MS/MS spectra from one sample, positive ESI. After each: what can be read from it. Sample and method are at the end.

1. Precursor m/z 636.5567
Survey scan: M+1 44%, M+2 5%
313.273[100%];363.288[94%];67.055[93%] [C5H7+];95.086[66%] [C7H11+];81.070[58%] [C6H9+];93.070[50%] [C7H9+];601.518[49%] [C39H69O4+ (H2O + NH3 lost)];69.071[46%] [C5H9+];57.071[45%] [C4H9+];337.273[45%] [C21H37O3+];
88.113[41%];339.288[36%] [C21H39O3+];55.055[33%] [C4H7+];262.253[31%] [C18H32N+];79.055[24%] [C6H7+];83.086[23%] [C6H11+];135.116[20%];107.086[19%] [C8H11+];57.034[19%] [C3H5O+];109.101[18%] [C8H13+];
71.086[18%] [C5H11+];131.086[16%] [C10H11+]
Interpretation: Ion formula C39H74NO5+; adduct and structure open. Class: Glycerolipids. Retention time: 780 s. Energy setting: 40.

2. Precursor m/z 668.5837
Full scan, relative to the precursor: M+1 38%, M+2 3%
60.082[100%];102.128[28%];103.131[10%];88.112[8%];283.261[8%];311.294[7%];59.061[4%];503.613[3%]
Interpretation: Low-mass fragments fit 102.128 C6H16N+, 88.112 C5H14N+, 60.082 C3H10N+. Formula: undetermined. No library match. Retention time: 786 s. Energy setting: 40.

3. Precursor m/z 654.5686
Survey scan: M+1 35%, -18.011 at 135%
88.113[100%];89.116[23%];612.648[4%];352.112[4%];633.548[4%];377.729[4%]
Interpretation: Low-mass fragments fit 88.113 C5H14N+. Formula candidates: C39H76NO6+ (53% of fragment height). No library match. Retention time: 788 s. Energy setting: 40.

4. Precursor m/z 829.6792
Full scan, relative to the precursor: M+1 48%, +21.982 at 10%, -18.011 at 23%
184.073[100%] [C5H15NO4P+];86.097[28%] [C5H12N+];125.000[20%] [C2H6O4P+];60.082[6%] [C3H10N+];98.984[4%] [H4O4P+];71.074[4%]
Interpretation: Tentative composition C47H94N2O7P+. Retention time: 789 s. Energy setting: 40.

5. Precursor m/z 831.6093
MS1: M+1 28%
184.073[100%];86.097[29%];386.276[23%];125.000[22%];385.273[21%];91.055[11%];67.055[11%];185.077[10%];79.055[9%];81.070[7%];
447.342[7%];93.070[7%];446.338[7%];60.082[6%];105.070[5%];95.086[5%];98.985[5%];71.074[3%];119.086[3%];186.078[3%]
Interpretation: Ion formula C49H85NO7P+; adduct and structure open. Class: Glycerophospholipids. What was isolated is the M+1 isotope of that ion. Retention time: 789 s. Energy setting: 40.

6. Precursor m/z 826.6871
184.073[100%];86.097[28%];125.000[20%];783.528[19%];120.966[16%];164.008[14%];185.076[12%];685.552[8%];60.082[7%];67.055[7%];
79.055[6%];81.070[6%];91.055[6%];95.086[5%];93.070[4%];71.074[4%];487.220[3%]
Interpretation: Lipid SM 43:3;O2 (C48H93N2O6P, [M+H]+); chains and positions are not fixed. What was isolated is the M+1 isotope of that ion. The spectrum may be mixed. Retention time: 792 s. Energy setting: 40.

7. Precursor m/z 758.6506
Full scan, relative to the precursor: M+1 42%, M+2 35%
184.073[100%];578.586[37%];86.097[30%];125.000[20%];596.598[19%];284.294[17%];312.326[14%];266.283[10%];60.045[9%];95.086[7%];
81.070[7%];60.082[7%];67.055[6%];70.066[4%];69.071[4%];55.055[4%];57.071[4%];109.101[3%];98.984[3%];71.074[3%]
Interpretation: Precursor loses C6H10O5 to 596.598, C6H12O6 to 578.586. Low-mass fragments fit 95.086 C7H11+, 86.097 C5H12N+, 81.070 C6H9+, 67.055 C5H7+, 60.082 C3H10N+, 60.045 C2H6NO+. Formula: undetermined. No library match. Retention time: 793 s. Energy setting: 40.

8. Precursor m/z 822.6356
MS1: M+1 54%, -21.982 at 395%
184.073[100%] [C5H15NO4P+];86.097[31%] [C5H12N+];125.000[20%] [C2H6O4P+];822.639[5%] [C48H89NO7P+ precursor];60.082[5%] [C3H10N+];763.578[4%];98.984[4%];71.074[4%]
Interpretation: Probably PC O-40:5, C48H88NO7P, as [M+H]+. Retention time: 793 s. Energy setting: 40.

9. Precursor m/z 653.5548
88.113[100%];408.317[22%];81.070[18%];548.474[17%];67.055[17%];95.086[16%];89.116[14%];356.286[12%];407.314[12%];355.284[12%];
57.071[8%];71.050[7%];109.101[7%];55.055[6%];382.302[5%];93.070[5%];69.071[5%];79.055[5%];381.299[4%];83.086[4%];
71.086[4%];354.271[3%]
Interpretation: Ion formula C39H74NO6+; adduct and structure open. What was isolated is the M+1 isotope of that ion. The spectrum may be mixed. Retention time: 794 s. Energy setting: 40.

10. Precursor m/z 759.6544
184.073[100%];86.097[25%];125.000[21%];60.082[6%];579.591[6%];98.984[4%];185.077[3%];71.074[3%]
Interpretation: Low-mass fragments fit 86.097 C5H12N+, 60.082 C3H10N+. Formula: undetermined. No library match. The spectrum may be mixed. Retention time: 794 s. Energy setting: 40.

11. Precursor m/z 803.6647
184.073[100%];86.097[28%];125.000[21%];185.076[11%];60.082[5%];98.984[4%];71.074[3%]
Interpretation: Low-mass fragments fit 86.097 C5H12N+, 60.082 C3H10N+. Formula: undetermined. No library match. The spectrum may be mixed. Retention time: 794 s. Energy setting: 40.

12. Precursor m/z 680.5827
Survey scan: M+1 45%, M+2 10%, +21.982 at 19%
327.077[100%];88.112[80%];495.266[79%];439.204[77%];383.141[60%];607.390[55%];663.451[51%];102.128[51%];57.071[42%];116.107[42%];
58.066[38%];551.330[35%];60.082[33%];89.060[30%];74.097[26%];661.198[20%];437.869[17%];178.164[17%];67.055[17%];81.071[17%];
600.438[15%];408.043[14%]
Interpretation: Tentative composition C41H78NO6+. Retention time: 795 s. Energy setting: 40.

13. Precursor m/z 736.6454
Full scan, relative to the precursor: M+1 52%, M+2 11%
102.128[100%];85.102[29%] [C6H13+];74.097[15%];57.071[6%] [C4H9+];184.073[4%]
Interpretation: Tentative composition C45H86NO6+. Retention time: 795 s. Energy setting: 40.

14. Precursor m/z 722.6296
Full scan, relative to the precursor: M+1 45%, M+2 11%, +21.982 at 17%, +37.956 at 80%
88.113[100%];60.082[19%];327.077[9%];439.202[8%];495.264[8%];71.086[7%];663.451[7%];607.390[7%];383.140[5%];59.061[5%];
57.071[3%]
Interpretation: Low-mass fragments fit 88.113 C5H14N+, 71.086 C5H11+, 60.082 C3H10N+. Formula: undetermined. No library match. Retention time: 796 s. Energy setting: 40.

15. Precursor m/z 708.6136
74.097[100%];327.077[24%];439.203[19%];102.128[19%];495.264[16%];663.453[16%];57.071[16%] [C4H9+];607.390[16%];383.140[13%];84.081[12%];
81.070[6%] [C6H9+];202.108[6%] [C9H16NO4+];551.327[6%];88.112[5%];102.092[4%];681.132[4%];123.117[4%] [C9H15+];145.049[3%]
Interpretation: Tentative composition C43H82NO6+. The spectrum may be mixed. Retention time: 796 s. Energy setting: 40.

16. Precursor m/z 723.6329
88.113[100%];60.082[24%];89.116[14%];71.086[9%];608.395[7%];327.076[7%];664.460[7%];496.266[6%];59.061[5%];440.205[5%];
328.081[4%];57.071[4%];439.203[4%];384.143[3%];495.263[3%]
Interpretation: Low-mass fragments fit 88.113 C5H14N+, 71.086 C5H11+, 60.082 C3H10N+, 59.061 C2H7N2+. Formula: undetermined. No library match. The spectrum may be mixed. Retention time: 796 s. Energy setting: 40.

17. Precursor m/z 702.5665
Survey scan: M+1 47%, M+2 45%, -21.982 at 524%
88.113[100%] [C5H14N+];89.060[89%];60.082[75%] [C3H10N+];81.071[72%] [C6H9+];197.019[54%];67.055[50%] [C5H7+];394.122[49%];281.881[47%];102.128[46%] [C6H16N+]
Interpretation: Tentative composition C41H77NNaO6+. This ion alone may not settle the call. Retention time: 796 s. Energy setting: 40.

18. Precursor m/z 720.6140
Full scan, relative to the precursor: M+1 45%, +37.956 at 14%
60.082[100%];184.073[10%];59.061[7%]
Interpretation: Low-mass fragments fit 60.082 C3H10N+, 59.061 C2H7N2+. Formula: undetermined. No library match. Retention time: 800 s. Energy setting: 40.

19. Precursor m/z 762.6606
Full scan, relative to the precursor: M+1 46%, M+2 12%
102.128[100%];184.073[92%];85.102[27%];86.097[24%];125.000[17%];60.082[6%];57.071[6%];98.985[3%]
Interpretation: Low-mass fragments fit 102.128 C6H16N+, 86.097 C5H12N+, 85.102 C6H13+, 60.082 C3H10N+, 57.071 C4H9+. Formula: undetermined. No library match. Retention time: 800 s. Energy setting: 40.

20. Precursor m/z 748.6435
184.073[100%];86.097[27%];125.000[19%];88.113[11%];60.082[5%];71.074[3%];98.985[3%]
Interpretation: Low-mass fragments fit 88.113 C5H14N+, 86.097 C5H12N+, 60.082 C3H10N+. Formula: undetermined. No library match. The spectrum may be mixed. Retention time: 801 s. Energy setting: 40.

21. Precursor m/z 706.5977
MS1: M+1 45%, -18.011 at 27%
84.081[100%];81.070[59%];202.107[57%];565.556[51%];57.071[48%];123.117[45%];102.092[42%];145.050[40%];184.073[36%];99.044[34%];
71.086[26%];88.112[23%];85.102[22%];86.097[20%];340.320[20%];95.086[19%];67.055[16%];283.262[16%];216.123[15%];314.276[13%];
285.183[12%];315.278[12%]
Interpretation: Formula candidates: C43H80NO6+ (93% of fragment height). If C43H80NO6+: peaks explained: 565.556 C37H73O3+, 340.320 C21H42NO2+, 216.123 C10H18NO4+, 202.107 C9H16NO4+, 145.050 C6H9O4+, 123.117 C9H15+, 99.044 C5H7O2+, 95.086 C7H11+, 85.102 C6H13+, 81.070 C6H9+, 71.086 C5H11+, 67.055 C5H7+, 57.071 C4H9+. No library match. Retention time: 802 s. Energy setting: 40.

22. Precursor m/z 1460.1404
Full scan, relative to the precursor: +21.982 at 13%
339.289[100%] [C21H39O3+];392.291[45%] [C20H43NO4P+];340.292[33%];589.555[15%];393.295[15%];590.557[13%];294.315[11%] [C20H40N+];121.101[8%] [C9H13+];730.573[6%];109.101[6%] [C8H13+];
731.579[5%];307.298[5%];135.117[5%] [C10H15+];107.086[5%] [C8H11+];462.294[4%]
Interpretation: Probably PE O-36:2, C41H80NO7P, as [2M+H]+. This ion alone may not settle the call. Retention time: 802 s. Energy setting: 40.

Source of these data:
Species: Mus musculus
MS platform: Thermo Q Exactive Plus Orbitrap
Genotype: Fgf21 floxed control (wild type)
Time: 2 weeks post-surgery
Treatment: sham surgery (control)
Method: positive ion mode, reversed phase C18
Material: heart
Project: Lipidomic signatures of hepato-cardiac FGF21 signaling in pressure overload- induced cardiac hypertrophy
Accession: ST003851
